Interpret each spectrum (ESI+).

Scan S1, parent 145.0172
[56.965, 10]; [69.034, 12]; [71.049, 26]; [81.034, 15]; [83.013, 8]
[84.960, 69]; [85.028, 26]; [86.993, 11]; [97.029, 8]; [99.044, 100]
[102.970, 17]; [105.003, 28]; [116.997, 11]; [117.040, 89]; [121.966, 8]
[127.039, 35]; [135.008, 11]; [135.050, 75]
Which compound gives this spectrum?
Losses from the precursor: C3H6 to 102.970. Fragments with one fitting formula: 81.034 C5H5O+, 69.034 C4H5O+. Formula: undetermined. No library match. Retention 2.4 min.

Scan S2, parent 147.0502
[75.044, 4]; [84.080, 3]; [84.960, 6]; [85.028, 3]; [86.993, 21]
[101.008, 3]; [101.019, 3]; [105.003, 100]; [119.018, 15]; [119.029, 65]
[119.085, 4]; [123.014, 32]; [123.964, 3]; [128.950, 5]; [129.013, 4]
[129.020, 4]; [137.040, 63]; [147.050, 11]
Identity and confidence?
Probably not a sample metabolite as such: magnesium adduct ion, MgC4H11O4+. (p = 0.59). Retention 2.5 min.

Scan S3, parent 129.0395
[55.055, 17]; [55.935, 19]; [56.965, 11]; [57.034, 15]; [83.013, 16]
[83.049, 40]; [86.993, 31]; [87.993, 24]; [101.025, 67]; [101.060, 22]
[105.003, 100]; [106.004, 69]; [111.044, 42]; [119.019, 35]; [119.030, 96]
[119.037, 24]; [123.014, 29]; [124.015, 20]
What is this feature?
Losses from the precursor: C3H6 to 86.993. Formula: undetermined. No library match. Retention 2.4 min.

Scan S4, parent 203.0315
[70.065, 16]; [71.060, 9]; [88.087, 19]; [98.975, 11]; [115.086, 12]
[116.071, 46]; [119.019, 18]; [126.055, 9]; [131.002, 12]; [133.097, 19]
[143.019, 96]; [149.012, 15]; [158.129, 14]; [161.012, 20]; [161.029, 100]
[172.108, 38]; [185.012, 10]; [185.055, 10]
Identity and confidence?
Fragments with one fitting formula: 126.055 C6H8NO2+, 71.060 C3H7N2+, 70.065 C4H8N+. Commonly read as 70.065 (proline immonium), though other structures fit. Formula: undetermined. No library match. Retention 2.2 min.

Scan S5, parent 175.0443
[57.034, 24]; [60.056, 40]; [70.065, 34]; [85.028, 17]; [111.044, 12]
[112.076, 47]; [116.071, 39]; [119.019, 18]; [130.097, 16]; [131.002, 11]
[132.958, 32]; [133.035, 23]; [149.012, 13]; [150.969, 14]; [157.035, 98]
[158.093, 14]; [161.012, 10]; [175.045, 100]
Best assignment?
Losses from the precursor: H2O to 157.035, C2H2O to 133.035. Fragments with one fitting formula: 111.044 C6H7O2+, 85.028 C4H5O2+, 57.034 C3H5O+. Formula: undetermined. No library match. Retention 2.2 min.

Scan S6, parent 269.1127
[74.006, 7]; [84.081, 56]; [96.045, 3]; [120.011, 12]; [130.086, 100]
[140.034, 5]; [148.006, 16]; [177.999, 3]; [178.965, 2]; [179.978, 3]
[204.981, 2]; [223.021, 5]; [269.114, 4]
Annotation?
Ranked ion formulas (unconfirmed): C12H17N2O5+, score 0.51. If right, neutral C12H16N2O5, [M+H]+. If C12H17N2O5+: peaks explained: 140.034 C6H6NO3+, 130.086 C6H12NO2+, 84.081 C5H10N+. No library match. Retention 2.3 min.

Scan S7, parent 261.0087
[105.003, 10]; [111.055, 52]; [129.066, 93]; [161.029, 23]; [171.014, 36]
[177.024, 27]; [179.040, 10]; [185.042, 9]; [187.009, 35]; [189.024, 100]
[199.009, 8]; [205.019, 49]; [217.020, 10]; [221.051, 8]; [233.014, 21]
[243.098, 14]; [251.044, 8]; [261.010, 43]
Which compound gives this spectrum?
Losses from the precursor: CO to 233.014, CO2 to 217.020, C2H2O3 to 187.009. Ranked ion formulas (unconfirmed): C8H10N2O4PS+, score 0.19; C9H10ClN2O3S+, score 0.10. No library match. Retention 2.3 min.

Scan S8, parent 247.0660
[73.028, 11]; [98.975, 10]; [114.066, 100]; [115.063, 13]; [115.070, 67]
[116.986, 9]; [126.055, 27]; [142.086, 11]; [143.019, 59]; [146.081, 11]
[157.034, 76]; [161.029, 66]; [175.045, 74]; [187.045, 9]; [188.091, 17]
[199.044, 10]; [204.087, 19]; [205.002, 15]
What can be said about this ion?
Fragments with one fitting formula: 114.066 C4H8N3O+. Formula: undetermined. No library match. Retention 2.2 min.

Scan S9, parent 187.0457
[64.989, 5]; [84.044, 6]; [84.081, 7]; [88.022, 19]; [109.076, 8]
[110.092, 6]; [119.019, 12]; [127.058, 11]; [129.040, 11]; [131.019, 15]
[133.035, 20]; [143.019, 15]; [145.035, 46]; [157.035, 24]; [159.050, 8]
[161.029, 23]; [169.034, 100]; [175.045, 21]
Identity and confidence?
Losses from the precursor: H2O to 169.034, CH2O to 157.035, C2H2O to 145.035. Formula: undetermined. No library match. Retention 2.3 min.

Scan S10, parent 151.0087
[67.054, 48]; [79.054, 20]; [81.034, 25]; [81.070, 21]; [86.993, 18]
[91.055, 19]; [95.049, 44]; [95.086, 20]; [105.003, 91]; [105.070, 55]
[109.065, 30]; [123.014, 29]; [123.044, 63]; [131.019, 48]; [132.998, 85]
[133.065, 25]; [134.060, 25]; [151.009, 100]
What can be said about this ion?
Losses from the precursor: H2O to 132.998, CO to 123.014, CH2O2 to 105.003, CH2O2 + H2O to 86.993. Formula: undetermined. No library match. Retention 2.2 min.

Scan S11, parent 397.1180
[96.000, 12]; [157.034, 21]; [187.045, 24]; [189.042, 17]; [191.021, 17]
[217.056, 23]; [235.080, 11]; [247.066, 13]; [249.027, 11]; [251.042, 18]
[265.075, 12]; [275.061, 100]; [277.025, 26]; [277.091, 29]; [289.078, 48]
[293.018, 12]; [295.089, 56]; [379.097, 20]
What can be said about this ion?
Losses from the precursor: C5H8O4 to 265.075, C6H12O6 to 217.056. Formula: undetermined. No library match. Retention 2.2 min.

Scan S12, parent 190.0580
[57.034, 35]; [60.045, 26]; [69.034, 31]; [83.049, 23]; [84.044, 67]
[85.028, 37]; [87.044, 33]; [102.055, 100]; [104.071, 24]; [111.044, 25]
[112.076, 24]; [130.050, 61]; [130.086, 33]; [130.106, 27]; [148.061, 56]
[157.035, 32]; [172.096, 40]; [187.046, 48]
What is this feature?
Fragments with one fitting formula: 148.061 C5H10NO4+, 130.050 C5H8NO3+, 111.044 C6H7O2+, 87.044 C4H7O2+, 85.028 C4H5O2+, 84.044 C4H6NO+, 83.049 C5H7O+, 69.034 C4H5O+, 60.045 C2H6NO+, 57.034 C3H5O+. Commonly read as 84.044 (glutamate or glutamine fragment), though other structures fit. Formula: undetermined. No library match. Retention 2.2 min.

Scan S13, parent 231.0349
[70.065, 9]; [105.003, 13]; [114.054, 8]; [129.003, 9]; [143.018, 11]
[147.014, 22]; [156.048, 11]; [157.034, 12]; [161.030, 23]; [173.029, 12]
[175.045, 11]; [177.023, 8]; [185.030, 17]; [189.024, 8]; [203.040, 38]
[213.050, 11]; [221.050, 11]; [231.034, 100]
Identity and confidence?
Losses from the precursor: CO to 203.040, C2H2O to 189.024, CH2O2 to 185.030, C2H2O3 to 157.034. Formula: undetermined. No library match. Retention 2.4 min.

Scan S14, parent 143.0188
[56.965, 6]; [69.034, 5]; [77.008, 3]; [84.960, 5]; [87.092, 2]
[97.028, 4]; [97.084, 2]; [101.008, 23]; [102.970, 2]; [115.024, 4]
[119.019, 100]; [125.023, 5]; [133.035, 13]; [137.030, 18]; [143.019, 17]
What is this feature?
Losses from the precursor: C2H2O to 101.008. Formula: undetermined. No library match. Retention 2.3 min.

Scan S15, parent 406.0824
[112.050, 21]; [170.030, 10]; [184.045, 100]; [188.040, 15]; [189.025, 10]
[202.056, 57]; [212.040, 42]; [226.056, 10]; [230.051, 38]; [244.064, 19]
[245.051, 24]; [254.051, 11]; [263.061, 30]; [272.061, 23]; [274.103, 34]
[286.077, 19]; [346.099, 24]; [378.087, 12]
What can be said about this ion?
Losses from the precursor: CO to 378.087, C6H8O6 to 230.051. Fragments with one fitting formula: 112.050 C4H6N3O+. Formula: undetermined. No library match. Retention 2.5 min.

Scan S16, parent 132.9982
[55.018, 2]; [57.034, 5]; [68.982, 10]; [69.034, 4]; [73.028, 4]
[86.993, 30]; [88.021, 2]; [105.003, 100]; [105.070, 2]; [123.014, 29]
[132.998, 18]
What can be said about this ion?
Probably not a sample metabolite as such: magnesium adduct ion, MgC2H5O5+. (p = 0.64). Retention 2.5 min.

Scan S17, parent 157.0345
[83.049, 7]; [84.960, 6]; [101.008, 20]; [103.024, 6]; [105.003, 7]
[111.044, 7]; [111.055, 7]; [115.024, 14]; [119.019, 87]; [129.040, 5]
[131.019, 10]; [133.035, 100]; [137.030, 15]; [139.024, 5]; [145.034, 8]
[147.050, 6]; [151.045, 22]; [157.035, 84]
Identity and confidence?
Probably not a sample metabolite as such: magnesium adduct ion, MgC5H9O4+. (p = 0.58). Retention 2.1 min.

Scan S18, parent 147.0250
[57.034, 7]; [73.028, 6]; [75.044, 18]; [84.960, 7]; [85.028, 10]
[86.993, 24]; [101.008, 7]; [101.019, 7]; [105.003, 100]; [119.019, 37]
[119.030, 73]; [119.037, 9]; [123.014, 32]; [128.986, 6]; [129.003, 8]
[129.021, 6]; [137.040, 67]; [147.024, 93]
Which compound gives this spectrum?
Losses from the precursor: CO to 119.030. Fragments with one fitting formula: 75.044 C3H7O2+. Formula: undetermined. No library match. Retention 2.3 min.

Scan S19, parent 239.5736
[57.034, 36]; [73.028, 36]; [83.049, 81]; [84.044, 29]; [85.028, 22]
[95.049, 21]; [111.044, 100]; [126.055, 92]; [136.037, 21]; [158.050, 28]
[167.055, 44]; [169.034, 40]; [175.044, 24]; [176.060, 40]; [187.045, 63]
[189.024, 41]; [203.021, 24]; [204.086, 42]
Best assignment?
Formula: undetermined. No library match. Retention 2.2 min.

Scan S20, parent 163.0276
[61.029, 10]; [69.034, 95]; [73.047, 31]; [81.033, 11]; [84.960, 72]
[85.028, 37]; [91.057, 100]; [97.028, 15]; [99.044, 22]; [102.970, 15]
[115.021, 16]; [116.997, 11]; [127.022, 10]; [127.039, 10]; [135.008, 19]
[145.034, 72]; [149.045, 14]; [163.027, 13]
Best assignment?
Fragments with one fitting formula: 99.044 C5H7O2+, 97.028 C5H5O2+, 85.028 C4H5O2+, 81.033 C5H5O+, 69.034 C4H5O+, 61.029 C2H5O2+. Formula: undetermined. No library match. Retention 2.4 min.

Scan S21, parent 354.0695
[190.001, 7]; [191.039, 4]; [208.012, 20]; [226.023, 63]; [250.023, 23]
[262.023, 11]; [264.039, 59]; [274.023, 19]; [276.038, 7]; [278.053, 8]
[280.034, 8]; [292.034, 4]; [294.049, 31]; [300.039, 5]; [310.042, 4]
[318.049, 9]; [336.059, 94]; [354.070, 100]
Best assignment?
Losses from the precursor: H2O to 336.059, 2 H2O to 318.049, C2H4O2 to 294.049, C6H10O4 to 208.012. Ranked ion formulas (unconfirmed): C10H17N3O9P+, score 0.43; C11H17ClN3O8+, score 0.32; C15H13N3NaO6+, score 0.23. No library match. Retention 2.2 min.

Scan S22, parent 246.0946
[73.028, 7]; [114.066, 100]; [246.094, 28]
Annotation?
Ion formula probably C8H17NNaO6+. Another ion of the same compound would help confirm this. Retention 2.2 min.

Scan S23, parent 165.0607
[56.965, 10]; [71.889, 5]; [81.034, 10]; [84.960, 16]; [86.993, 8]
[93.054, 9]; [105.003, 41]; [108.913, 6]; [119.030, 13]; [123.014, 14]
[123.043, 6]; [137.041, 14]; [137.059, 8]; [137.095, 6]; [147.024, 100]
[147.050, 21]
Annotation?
Probably not a sample metabolite as such: magnesium adduct ion, MgC4H13O5+. (p = 0.69). Retention 2.4 min.

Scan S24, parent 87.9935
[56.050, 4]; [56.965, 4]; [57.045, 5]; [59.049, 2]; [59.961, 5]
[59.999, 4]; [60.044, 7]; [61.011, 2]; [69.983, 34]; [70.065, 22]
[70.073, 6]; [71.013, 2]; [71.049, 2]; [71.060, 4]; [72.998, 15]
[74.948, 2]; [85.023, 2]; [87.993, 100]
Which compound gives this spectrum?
Losses from the precursor: H2O to 69.983, CO to 59.999. Formula: undetermined. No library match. Retention 2.4 min.

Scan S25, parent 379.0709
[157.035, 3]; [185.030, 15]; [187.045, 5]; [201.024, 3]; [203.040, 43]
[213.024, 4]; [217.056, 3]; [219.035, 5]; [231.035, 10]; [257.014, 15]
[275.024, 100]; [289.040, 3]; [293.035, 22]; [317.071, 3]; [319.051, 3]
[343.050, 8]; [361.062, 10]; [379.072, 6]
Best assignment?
Losses from the precursor: H2O to 361.062, C6H8O6 to 203.040. Formula: undetermined. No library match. Retention 2.3 min.

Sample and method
Sample origin: Homo sapiens
This injection: method: LC-MS/MS positive, data-dependent MS2 setting IE1; material: meconium
Data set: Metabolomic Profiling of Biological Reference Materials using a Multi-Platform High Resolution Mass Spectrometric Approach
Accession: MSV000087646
